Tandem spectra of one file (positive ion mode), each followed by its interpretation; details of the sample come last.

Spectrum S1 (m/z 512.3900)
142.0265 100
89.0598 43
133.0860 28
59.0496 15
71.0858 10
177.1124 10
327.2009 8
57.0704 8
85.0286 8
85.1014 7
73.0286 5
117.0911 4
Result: By mass alone: 89.0598 C4H9O2+, 85.1014 C6H13+, 85.0286 C4H5O2+, 73.0286 C3H5O2+, 71.0858 C5H11+, 59.0496 C3H7O+, 57.0704 C4H9+. Commonly read as 89.0598 (polyethylene glycol unit), though other structures fit. No formula scored well. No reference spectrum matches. Eluted at 327 s.

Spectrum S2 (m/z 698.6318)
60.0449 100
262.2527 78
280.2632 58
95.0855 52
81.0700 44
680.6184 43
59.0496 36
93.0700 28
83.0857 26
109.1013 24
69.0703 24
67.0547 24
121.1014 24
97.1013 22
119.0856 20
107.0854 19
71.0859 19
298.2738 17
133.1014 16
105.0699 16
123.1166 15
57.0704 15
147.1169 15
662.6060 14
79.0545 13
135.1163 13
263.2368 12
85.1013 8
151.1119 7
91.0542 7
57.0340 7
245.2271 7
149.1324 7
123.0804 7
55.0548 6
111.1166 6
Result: Tentatively the lipid Cer 42:1;O5 (C42H83NO6, [M+H]+). Eluted at 332 s.
Peak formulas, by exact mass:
- 55.0548 = C4H7+
- 57.0340 = C3H5O+
- 57.0704 = C4H9+
- 59.0496 = C3H7O+
- 60.0449 = C2H6NO+
- 67.0547 = C5H7+
- 69.0703 = C5H9+
- 71.0859 = C5H11+
- 79.0545 = C6H7+
- 81.0700 = C6H9+
- 83.0857 = C6H11+
- 85.1013 = C6H13+
- 91.0542 = C7H7+
- 93.0700 = C7H9+
- 95.0855 = C7H11+
- 97.1013 = C7H13+
- 105.0699 = C8H9+
- 107.0854 = C8H11+
- 109.1013 = C8H13+
- 111.1166 = C8H15+
- 119.0856 = C9H11+
- 121.1014 = C9H13+
- 123.0804 = C8H11O+
- 123.1166 = C9H15+
- 133.1014 = C10H13+
- 135.1163 = C10H15+
- 147.1169 = C11H15+
- 149.1324 = C11H17+
- 151.1119 = C10H15O+
- 245.2271 = C18H29+
- 262.2527 = C18H32N+
- 263.2368 = C18H31O+
- 280.2632 = C18H34NO+
- 298.2738 = C18H36NO2+
- 662.6060 = C42H80NO4+ loss of 2 H2O
- 680.6184 = C42H82NO5+ loss of H2O

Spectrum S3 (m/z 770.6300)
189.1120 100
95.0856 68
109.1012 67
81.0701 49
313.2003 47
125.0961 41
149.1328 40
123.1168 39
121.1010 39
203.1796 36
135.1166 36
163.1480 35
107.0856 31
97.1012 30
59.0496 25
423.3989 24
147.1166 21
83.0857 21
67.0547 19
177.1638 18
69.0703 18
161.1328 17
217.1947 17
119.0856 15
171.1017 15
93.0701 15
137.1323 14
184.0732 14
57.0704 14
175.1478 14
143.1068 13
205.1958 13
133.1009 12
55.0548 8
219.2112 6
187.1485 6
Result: By mass alone: 163.1480 C12H19+, 161.1328 C12H17+, 149.1328 C11H17+, 147.1166 C11H15+, 137.1323 C10H17+, 135.1166 C10H15+, 133.1009 C10H13+, 123.1168 C9H15+, 121.1010 C9H13+, 119.0856 C9H11+, 109.1012 C8H13+, 107.0856 C8H11+, 97.1012 C7H13+, 95.0856 C7H11+, 93.0701 C7H9+, 83.0857 C6H11+, 81.0701 C6H9+, 69.0703 C5H9+, 67.0547 C5H7+, 59.0496 C3H7O+, 57.0704 C4H9+, 55.0548 C4H7+. No formula scored well. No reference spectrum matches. Eluted at 393 s.

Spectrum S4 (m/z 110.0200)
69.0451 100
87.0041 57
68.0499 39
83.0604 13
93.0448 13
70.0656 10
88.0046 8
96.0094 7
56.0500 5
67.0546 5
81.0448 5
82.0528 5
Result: No formula scored well. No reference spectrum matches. Eluted at 361 s.

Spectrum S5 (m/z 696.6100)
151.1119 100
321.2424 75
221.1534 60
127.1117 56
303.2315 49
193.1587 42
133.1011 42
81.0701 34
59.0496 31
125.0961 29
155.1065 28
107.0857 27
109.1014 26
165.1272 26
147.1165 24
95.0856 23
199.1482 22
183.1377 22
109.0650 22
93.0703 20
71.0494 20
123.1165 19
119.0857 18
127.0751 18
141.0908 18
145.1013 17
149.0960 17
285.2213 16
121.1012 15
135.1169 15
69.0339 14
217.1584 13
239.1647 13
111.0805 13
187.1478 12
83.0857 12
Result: By mass alone: 147.1165 C11H15+, 145.1013 C11H13+, 135.1169 C10H15+, 133.1011 C10H13+, 123.1165 C9H15+, 121.1012 C9H13+, 119.0857 C9H11+, 109.1014 C8H13+, 107.0857 C8H11+, 95.0856 C7H11+, 93.0703 C7H9+, 83.0857 C6H11+, 81.0701 C6H9+, 71.0494 C4H7O+, 69.0339 C4H5O+, 59.0496 C3H7O+. Formula candidates: C42H82NO6+ 0.36. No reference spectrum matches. Eluted at 349 s.

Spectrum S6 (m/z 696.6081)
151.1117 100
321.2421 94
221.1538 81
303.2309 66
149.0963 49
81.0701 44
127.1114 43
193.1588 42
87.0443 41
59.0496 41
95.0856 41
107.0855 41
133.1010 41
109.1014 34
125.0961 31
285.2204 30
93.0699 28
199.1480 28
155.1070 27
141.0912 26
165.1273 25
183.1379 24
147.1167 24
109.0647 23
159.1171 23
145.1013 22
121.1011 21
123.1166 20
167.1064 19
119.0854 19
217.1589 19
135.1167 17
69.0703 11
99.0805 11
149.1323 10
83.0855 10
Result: By mass alone: 159.1171 C12H15+, 155.1070 C9H15O2+, 149.1323 C11H17+, 149.0963 C10H13O+, 147.1167 C11H15+, 145.1013 C11H13+, 141.0912 C8H13O2+, 135.1167 C10H15+, 133.1010 C10H13+, 123.1166 C9H15+, 121.1011 C9H13+, 119.0854 C9H11+, 109.1014 C8H13+, 107.0855 C8H11+, 95.0856 C7H11+, 93.0699 C7H9+, 87.0443 C4H7O2+, 83.0855 C6H11+, 81.0701 C6H9+, 69.0703 C5H9+, 59.0496 C3H7O+. No formula scored well. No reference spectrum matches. Eluted at 369 s.

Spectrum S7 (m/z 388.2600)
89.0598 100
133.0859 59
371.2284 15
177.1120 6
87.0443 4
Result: By mass alone: 89.0598 C4H9O2+. Commonly read as 89.0598 (polyethylene glycol unit), though other structures fit. Formula candidates: C20H39NO4P+ 0.12. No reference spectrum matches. Eluted at 398 s.

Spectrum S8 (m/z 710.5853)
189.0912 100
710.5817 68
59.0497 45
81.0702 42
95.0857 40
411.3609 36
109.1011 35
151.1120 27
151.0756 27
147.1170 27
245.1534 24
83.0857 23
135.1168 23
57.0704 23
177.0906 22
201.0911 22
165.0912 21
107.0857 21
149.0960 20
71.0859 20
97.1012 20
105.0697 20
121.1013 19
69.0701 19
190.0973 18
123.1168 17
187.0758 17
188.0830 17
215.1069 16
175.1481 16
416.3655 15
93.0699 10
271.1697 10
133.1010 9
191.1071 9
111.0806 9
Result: By mass alone: 151.1120 C10H15O+, 147.1170 C11H15+, 135.1168 C10H15+, 133.1010 C10H13+, 123.1168 C9H15+, 121.1013 C9H13+, 109.1011 C8H13+, 107.0857 C8H11+, 105.0697 C8H9+, 97.1012 C7H13+, 95.0857 C7H11+, 93.0699 C7H9+, 83.0857 C6H11+, 81.0702 C6H9+, 71.0859 C5H11+, 69.0701 C5H9+, 59.0497 C3H7O+, 57.0704 C4H9+. Formula candidates: C42H81NO5P+ 0.22; C49H76NO2+ 0.12. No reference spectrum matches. Eluted at 373 s.

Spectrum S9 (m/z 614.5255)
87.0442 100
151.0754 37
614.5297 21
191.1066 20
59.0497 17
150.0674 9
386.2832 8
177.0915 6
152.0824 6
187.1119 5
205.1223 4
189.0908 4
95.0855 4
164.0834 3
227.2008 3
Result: Best ion formula, uncertain: C38H73KNO2+. This ion alone may not settle the call. Eluted at 377 s.
Peak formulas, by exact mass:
- 59.0497 = C3H7O+
- 87.0442 = C4H7O2+
- 150.0674 = C7H13KN+
- 151.0754 = C9H11O2+
- 386.2832 = C23H41KNO+
- 614.5297 = C38H73KNO2+ precursor

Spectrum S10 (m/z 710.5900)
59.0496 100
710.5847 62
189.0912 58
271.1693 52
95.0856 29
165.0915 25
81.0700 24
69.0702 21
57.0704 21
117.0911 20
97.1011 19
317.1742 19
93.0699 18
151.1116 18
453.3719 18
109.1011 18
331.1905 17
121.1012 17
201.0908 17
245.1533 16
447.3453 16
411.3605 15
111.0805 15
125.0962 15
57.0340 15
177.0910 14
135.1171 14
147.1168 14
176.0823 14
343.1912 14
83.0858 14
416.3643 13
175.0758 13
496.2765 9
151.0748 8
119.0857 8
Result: By mass alone: 147.1168 C11H15+, 135.1171 C10H15+, 121.1012 C9H13+, 119.0857 C9H11+, 109.1011 C8H13+, 97.1011 C7H13+, 95.0856 C7H11+, 93.0699 C7H9+, 83.0858 C6H11+, 81.0700 C6H9+, 69.0702 C5H9+, 59.0496 C3H7O+, 57.0704 C4H9+, 57.0340 C3H5O+. Formula candidates: C42H80NO7+ 0.35. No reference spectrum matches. Eluted at 350 s.

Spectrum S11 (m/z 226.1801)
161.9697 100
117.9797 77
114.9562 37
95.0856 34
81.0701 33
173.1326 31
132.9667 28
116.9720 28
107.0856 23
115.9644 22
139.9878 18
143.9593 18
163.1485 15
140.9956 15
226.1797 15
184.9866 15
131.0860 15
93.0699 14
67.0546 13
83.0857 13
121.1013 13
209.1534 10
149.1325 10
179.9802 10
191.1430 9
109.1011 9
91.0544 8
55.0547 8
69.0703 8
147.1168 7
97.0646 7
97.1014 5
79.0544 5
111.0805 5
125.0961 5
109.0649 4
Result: Best ion formula, uncertain: C13H24NO2+. A better scan would help confirm this. Some main peaks are unassigned, so the spectrum may be mixed. Eluted at 346 s.

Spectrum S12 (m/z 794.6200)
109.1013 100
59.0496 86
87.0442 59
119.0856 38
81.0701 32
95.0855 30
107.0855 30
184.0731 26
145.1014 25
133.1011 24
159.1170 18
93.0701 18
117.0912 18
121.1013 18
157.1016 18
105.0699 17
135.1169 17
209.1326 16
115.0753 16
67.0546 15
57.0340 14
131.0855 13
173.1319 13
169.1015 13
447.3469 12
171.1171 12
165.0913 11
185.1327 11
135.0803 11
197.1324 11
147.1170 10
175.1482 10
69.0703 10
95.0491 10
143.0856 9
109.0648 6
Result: By mass alone: 173.1319 C13H17+, 171.1171 C13H15+, 169.1015 C13H13+, 159.1170 C12H15+, 157.1016 C12H13+, 147.1170 C11H15+, 145.1014 C11H13+, 143.0856 C11H11+, 135.1169 C10H15+, 133.1011 C10H13+, 131.0855 C10H11+, 121.1013 C9H13+, 119.0856 C9H11+, 117.0912 C6H13O2+, 109.1013 C8H13+, 107.0855 C8H11+, 105.0699 C8H9+, 95.0855 C7H11+, 93.0701 C7H9+, 87.0442 C4H7O2+, 81.0701 C6H9+, 69.0703 C5H9+, 67.0546 C5H7+, 59.0496 C3H7O+, 57.0340 C3H5O+. No formula scored well. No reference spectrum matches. Eluted at 390 s.

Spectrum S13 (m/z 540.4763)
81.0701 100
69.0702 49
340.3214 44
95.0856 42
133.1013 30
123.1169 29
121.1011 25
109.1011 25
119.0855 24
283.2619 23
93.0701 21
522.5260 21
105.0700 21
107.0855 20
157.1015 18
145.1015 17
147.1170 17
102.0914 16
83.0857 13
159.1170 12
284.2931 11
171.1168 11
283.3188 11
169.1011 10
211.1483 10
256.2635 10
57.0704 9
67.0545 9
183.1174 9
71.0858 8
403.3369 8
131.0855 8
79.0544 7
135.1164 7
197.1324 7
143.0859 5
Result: Formula candidates: C36H62NO2+ 0.74. Top candidate: [M+H]+ of C36H61NO2. Under C36H62NO2+: fragments: 340.3214 C21H42NO2+, 284.2931 C18H38NO+, 283.2619 C18H35O2+, 256.2635 C16H34NO+, 211.1483 C16H19+, 197.1324 C15H17+, 183.1174 C14H15+, 171.1168 C13H15+, 169.1011 C13H13+, 159.1170 C12H15+, 157.1015 C12H13+, 147.1170 C11H15+, 145.1015 C11H13+, 143.0859 C11H11+, 135.1164 C10H15+, 133.1013 C10H13+, 131.0855 C10H11+, 123.1169 C9H15+, 121.1011 C9H13+, 119.0855 C9H11+, 109.1011 C8H13+, 107.0855 C8H11+, 105.0700 C8H9+, 102.0914 C5H12NO+, 95.0856 C7H11+, 93.0701 C7H9+, 83.0857 C6H11+, 81.0701 C6H9+, 79.0544 C6H7+, 71.0858 C5H11+, 69.0702 C5H9+, 67.0545 C5H7+, 57.0704 C4H9+. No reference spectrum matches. Eluted at 363 s.

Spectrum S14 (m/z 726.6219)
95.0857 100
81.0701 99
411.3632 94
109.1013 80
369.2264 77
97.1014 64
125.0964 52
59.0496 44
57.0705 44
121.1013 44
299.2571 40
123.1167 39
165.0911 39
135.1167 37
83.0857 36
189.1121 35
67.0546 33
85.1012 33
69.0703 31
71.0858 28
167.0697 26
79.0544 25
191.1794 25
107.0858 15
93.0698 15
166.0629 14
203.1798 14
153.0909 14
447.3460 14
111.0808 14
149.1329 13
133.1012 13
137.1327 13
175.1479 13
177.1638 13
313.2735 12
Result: Formula candidates: C43H84NO7+ 0.52. Top candidate: [M+H]+ of C43H83NO7. Under C43H84NO7+: peaks explained: 369.2264 C20H33O6+, 313.2735 C19H37O3+, 299.2571 C18H35O3+, 203.1798 C15H23+, 191.1794 C14H23+, 189.1121 C9H17O4+, 177.1638 C13H21+, 175.1479 C13H19+, 167.0697 C9H11O3+, 165.0911 C10H13O2+, 153.0909 C9H13O2+, 149.1329 C11H17+, 137.1327 C10H17+, 135.1167 C10H15+, 133.1012 C10H13+, 125.0964 C8H13O+, 123.1167 C9H15+, 121.1013 C9H13+, 111.0808 C7H11O+, 109.1013 C8H13+, 107.0858 C8H11+, 97.1014 C7H13+, 95.0857 C7H11+, 93.0698 C7H9+, 85.1012 C6H13+, 83.0857 C6H11+, 81.0701 C6H9+, 79.0544 C6H7+, 71.0858 C5H11+, 69.0703 C5H9+, 67.0546 C5H7+, 59.0496 C3H7O+, 57.0705 C4H9+. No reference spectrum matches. Eluted at 384 s.

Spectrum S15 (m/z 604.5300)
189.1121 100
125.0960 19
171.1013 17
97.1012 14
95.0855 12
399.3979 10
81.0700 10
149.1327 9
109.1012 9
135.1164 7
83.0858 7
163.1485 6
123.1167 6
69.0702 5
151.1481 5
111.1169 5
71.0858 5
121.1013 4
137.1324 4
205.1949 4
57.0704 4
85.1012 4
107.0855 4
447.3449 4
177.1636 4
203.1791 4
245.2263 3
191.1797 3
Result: Formula candidates: C38H70NO4+ 0.79. Top candidate: [M+NH4]+ of C38H66O4. Under C38H70NO4+: assigned ions: 399.3979 C29H51+, 205.1949 C15H25+, 189.1121 C9H17O4+, 171.1013 C9H15O3+, 163.1485 C12H19+, 151.1481 C11H19+, 149.1327 C11H17+, 137.1324 C10H17+, 135.1164 C10H15+, 125.0960 C8H13O+, 123.1167 C9H15+, 121.1013 C9H13+, 111.1169 C8H15+, 109.1012 C8H13+, 97.1012 C7H13+, 95.0855 C7H11+, 85.1012 C6H13+, 83.0858 C6H11+, 81.0700 C6H9+, 71.0858 C5H11+, 69.0702 C5H9+, 57.0704 C4H9+. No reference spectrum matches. Eluted at 359 s.

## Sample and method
Mass spectrometer: Q Exactive
Run type: blank
Method: C18 positive ESI, Q Exactive
Study: Amerindians UrbanizationGradient
